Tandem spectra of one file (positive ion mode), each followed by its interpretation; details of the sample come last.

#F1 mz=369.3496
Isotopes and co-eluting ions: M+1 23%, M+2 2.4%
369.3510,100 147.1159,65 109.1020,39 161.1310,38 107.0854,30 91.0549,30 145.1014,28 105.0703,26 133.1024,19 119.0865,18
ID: Tentative composition C27H45+. Confidence 0.65. Elutes at 857 s. Energy setting: 15.
Chance of each structure for C27H44 [M+H]+: CC(C)CCCC(C)C1CCC2C3C=CC4=CCCCC4(C)C3CCC12C: 0.05; C=CC(C(C)C)C(C)C1CCC2C3CC=C4CCCCC4(C)C3CCC12C: 0.05; Cholesta-3,5-diene, CC(C)CCCC(C)C1CCC2C3CC=C4C=CCCC4(C)C3CCC12C: 0.03; not listed: 0.87
Assigned peaks: 91.0549 C7H7+; 105.0703 C8H9+; 107.0854 C8H11+; 109.1020 C8H13+; 119.0865 C9H11+; 133.1024 C10H13+; 145.1014 C11H13+; 147.1159 C11H15+; 161.1310 C12H17+; 369.3510 C27H45+ (precursor)

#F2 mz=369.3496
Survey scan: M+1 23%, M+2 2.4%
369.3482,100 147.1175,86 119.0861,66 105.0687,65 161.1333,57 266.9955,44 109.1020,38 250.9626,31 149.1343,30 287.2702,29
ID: Candidate ion formulas, none certain: C27H45+ 0.68. Assuming C27H45+: fragment formulas: 287.2702 C21H35+, 161.1333 C12H17+, 147.1175 C11H15+, 119.0861 C9H11+, 109.1020 C8H13+, 105.0687 C8H9+. Elutes at 858 s. Energy setting: 15.

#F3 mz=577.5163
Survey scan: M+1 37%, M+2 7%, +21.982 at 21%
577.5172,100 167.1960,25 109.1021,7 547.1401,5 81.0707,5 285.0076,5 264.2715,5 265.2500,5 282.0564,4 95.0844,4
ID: Not annotated. Elutes at 861 s. Energy setting: 15.

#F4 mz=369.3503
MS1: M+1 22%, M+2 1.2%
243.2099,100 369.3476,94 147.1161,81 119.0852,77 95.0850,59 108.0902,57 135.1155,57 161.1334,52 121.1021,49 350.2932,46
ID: Not annotated. Elutes at 861 s. Energy setting: 15.

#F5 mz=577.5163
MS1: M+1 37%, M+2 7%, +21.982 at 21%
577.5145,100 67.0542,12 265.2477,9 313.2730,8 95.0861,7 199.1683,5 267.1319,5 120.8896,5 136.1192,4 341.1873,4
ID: Tentative composition C37H69O4+. This scan alone may not settle the call. Elutes at 861 s. Energy setting: 15.

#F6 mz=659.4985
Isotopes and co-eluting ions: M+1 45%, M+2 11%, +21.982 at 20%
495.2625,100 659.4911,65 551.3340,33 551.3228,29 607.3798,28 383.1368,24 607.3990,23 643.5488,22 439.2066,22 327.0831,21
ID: No annotation. Elutes at 862 s. Energy setting: 15.

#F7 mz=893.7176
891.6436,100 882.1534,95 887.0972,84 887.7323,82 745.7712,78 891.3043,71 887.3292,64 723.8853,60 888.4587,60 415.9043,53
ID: Likely multiply charged ion. This ion alone may not settle the call. Confidence 0.90. The spectrum may be mixed. Elutes at 863 s. Energy setting: 15.

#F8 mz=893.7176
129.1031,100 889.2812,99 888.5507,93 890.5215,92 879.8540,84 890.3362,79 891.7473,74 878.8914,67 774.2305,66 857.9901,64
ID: Likely multiply charged ion. This ion alone may not settle the call. Confidence 0.90. The spectrum may be mixed. Elutes at 864 s. Energy setting: 15.

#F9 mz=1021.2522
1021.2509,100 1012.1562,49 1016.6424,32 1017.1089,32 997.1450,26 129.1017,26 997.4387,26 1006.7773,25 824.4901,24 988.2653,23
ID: Likely multiply charged ion. This ion alone may not settle the call. Confidence 0.90. The spectrum may be mixed. Elutes at 864 s. Energy setting: 15.

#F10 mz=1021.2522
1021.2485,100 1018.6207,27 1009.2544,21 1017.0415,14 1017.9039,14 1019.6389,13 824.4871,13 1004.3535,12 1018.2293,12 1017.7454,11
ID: Likely multiply charged ion. This ion alone may not settle the call. Confidence 0.90. The spectrum may be mixed. Elutes at 865 s. Energy setting: 15.

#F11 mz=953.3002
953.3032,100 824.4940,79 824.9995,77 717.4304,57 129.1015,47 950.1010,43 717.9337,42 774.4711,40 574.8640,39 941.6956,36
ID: Likely multiply charged ion. This ion alone may not settle the call. Confidence 0.90. The spectrum may be mixed. Elutes at 867 s. Energy setting: 15.

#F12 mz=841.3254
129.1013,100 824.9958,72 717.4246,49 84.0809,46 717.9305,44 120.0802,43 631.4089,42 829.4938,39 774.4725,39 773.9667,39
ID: Not annotated. The spectrum may be mixed. Elutes at 871 s. Energy setting: 15.

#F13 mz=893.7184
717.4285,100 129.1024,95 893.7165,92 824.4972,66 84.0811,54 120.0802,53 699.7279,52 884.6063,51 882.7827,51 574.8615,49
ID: Likely multiply charged ion. This ion alone may not settle the call. Confidence 0.90. The spectrum may be mixed. Elutes at 874 s. Energy setting: 15.

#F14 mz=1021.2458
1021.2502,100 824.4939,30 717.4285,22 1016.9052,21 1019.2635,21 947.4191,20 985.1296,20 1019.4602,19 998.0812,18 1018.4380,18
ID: Likely multiply charged ion. This ion alone may not settle the call. Confidence 0.90. The spectrum may be mixed. Elutes at 874 s. Energy setting: 15.

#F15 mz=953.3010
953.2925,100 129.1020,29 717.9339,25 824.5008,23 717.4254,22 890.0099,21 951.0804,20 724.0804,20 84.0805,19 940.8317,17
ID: Likely multiply charged ion. This ion alone may not settle the call. Confidence 0.90. The spectrum may be mixed. Elutes at 875 s. Energy setting: 15.

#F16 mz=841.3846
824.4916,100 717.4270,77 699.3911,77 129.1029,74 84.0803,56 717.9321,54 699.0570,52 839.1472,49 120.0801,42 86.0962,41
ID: Unassigned. The spectrum may be mixed. Elutes at 876 s. Energy setting: 15.

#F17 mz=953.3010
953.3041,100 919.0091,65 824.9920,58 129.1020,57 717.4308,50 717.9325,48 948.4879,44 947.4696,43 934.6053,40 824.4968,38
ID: Likely multiply charged ion. This ion alone may not settle the call. Confidence 0.90. The spectrum may be mixed. Elutes at 876 s. Energy setting: 15.

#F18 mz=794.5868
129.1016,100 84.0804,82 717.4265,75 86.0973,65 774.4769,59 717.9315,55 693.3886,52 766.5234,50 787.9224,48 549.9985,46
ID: Likely multiply charged ion. This ion alone may not settle the call. Confidence 0.90. The spectrum may be mixed. Elutes at 877 s. Energy setting: 15.

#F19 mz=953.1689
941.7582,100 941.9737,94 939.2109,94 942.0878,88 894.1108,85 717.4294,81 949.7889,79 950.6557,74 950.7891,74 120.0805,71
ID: Likely multiply charged ion. This ion alone may not settle the call. Confidence 0.90. The spectrum may be mixed. Elutes at 878 s. Energy setting: 15.

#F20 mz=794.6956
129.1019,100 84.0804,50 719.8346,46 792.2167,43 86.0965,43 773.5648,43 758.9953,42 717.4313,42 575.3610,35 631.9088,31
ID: Not annotated. The spectrum may be mixed. Elutes at 879 s. Energy setting: 15.

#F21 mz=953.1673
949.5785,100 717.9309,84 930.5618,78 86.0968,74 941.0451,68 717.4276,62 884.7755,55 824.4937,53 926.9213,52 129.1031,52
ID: Likely multiply charged ion. This ion alone may not settle the call. Confidence 0.90. The spectrum may be mixed. Elutes at 880 s. Energy setting: 15.

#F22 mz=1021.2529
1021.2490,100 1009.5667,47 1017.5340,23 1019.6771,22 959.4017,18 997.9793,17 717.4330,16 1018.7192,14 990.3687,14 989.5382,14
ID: Likely multiply charged ion. This ion alone may not settle the call. Confidence 0.90. The spectrum may be mixed. Elutes at 880 s. Energy setting: 15.

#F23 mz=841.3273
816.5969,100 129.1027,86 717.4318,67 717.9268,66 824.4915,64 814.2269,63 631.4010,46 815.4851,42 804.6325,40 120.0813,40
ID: Unassigned. The spectrum may be mixed. Elutes at 881 s. Energy setting: 15.

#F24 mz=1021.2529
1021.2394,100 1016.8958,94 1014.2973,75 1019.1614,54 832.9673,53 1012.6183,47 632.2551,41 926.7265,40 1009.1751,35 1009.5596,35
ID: Likely multiply charged ion. This ion alone may not settle the call. Confidence 0.90. The spectrum may be mixed. Elutes at 881 s. Energy setting: 15.

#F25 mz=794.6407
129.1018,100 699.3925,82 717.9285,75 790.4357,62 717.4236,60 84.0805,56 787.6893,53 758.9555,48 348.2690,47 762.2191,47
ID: Not annotated. The spectrum may be mixed. Elutes at 881 s. Energy setting: 15.

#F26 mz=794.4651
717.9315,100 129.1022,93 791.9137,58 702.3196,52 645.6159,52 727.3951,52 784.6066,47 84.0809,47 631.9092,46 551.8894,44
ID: Unknown. The spectrum may be mixed. Elutes at 883 s. Energy setting: 15.

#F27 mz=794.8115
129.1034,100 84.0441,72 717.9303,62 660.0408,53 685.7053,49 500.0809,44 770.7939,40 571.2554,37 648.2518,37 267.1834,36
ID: Not annotated. The spectrum may be mixed. Elutes at 888 s. Energy setting: 15.

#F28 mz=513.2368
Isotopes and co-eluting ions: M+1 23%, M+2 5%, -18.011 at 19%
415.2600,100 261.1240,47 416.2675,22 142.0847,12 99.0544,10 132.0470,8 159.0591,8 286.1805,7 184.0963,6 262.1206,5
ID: [M+H]+ of C21H41N2O8PS, probably decanoyl-4'-phosphopantetheine, CCCCCCCCCC(=O)SCCNC(=O)CCNC(=O)C(O)C(C)(C)COP(=O)(O)O. Class: Carboxylic acids and derivatives. Confidence 0.72. Elutes at 889 s. Energy setting: 15.
Chance of each structure for C21H41N2O8PS [M+H]+: decanoyl-4'-phosphopantetheine, CCCCCCCCCC(=O)SCCNC(=O)CCNC(=O)C(O)C(C)(C)COP(=O)(O)O: 0.72; not listed: 0.28
Assigned peaks: 99.0544 C4H7N2O+; 132.0470 C5H10NOS+; 142.0847 C7H12NO2+; 159.0591 C6H11N2OS+; 184.0963 C9H14NO3+; 415.2600 C21H39N2O4S+ (piece *CC(C)(C)C(O)C(=O)NCCC(=O)NCCSC(=O)CCCCCCCCC)

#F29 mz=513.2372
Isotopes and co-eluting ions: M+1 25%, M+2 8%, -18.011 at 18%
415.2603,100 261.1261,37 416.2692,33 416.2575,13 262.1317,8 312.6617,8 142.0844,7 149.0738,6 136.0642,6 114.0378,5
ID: [M+H]+ of C21H41N2O8PS, probably decanoyl-4'-phosphopantetheine, CCCCCCCCCC(=O)SCCNC(=O)CCNC(=O)C(O)C(C)(C)COP(=O)(O)O. Class: Carboxylic acids and derivatives. Confidence 0.70. Elutes at 890 s. Energy setting: 15.
Chance of each structure for C21H41N2O8PS [M+H]+: decanoyl-4'-phosphopantetheine, CCCCCCCCCC(=O)SCCNC(=O)CCNC(=O)C(O)C(C)(C)COP(=O)(O)O: 0.70; not listed: 0.30
Assigned peaks: 114.0378 C5H8NS+; 142.0844 C7H12NO2+; 415.2603 C21H39N2O4S+ (piece *CC(C)(C)C(O)C(=O)NCCC(=O)NCCSC(=O)CCCCCCCCC); 416.2575 C21H39NO5P+ loss of H3NO3S

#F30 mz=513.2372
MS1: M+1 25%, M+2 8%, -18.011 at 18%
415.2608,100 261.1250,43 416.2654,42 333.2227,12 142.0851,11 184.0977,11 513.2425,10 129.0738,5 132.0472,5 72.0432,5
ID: [M+H]+ of C21H41N2O8PS, probably decanoyl-4'-phosphopantetheine, CCCCCCCCCC(=O)SCCNC(=O)CCNC(=O)C(O)C(C)(C)COP(=O)(O)O. Class: Carboxylic acids and derivatives. Confidence 0.72. Elutes at 890 s. Energy setting: 15.
Chance of each structure for C21H41N2O8PS [M+H]+: decanoyl-4'-phosphopantetheine, CCCCCCCCCC(=O)SCCNC(=O)CCNC(=O)C(O)C(C)(C)COP(=O)(O)O: 0.72; not listed: 0.28
Assigned peaks: 72.0432 C3H6NO+; 129.0738 C7H13S+; 132.0472 C5H10NOS+; 142.0851 C7H12NO2+; 184.0977 C9H14NO3+; 415.2608 C21H39N2O4S+ (piece *CC(C)(C)C(O)C(=O)NCCC(=O)NCCSC(=O)CCCCCCCCC); 513.2425 C21H42N2O8PS+ (precursor)

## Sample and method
Instrument: Waters SYNAPT G2-S
